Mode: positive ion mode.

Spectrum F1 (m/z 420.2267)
    picco 89.060 int. 999 C4H9O2+
    picco 133.086 int. 537 C6H13O3+
    picco 285.070 int. 506
    picco 85.102 int. 440 C6H13+
    picco 136.022 int. 304
    picco 323.243 int. 221 C16H35O6+ (loss of H3NO3S)
    picco 239.150 int. 128
    picco 177.113 int. 117 C8H17O4+
    picco 173.154 int. 114 C10H21O2+
    picco 286.075 int. 107
    picco 129.128 int. 100 C8H17O+
    picco 388.112 int. 85
    picco 273.070 int. 76
    picco 387.103 int. 68
Interpretation: Composition C16H38NO9S+; not identified further. A better scan would help confirm this. Estimated probability 0.91. Retention 14.5 min.

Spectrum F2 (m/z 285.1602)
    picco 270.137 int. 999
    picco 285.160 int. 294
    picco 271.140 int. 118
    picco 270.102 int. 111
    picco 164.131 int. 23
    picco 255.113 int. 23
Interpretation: Ion C17H21N2O2+, likely [M+H]+ of C17H20N2O2; structure open. Estimated probability 0.74. Retention 14.5 min.

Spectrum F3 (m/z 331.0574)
    picco 165.079 int. 999
    picco 331.058 int. 175 precursor
    picco 121.089 int. 134
    picco 164.071 int. 122 C9H10NO2+
    picco 313.047 int. 75 C16H13N2OS2+ (loss of H2O)
    picco 287.068 int. 67 C15H15N2S2+ (loss of CO2)
    picco 136.022 int. 55 C7H6NS+
    picco 166.082 int. 53
    picco 254.088 int. 27
Interpretation: Best ion formula, uncertain: C16H15N2O2S2+. Estimated probability 0.51. Retention 14.5 min.

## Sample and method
Source given for the study: environmental samples
Sample metadata: method: hydroxyl derivatization
Dataset: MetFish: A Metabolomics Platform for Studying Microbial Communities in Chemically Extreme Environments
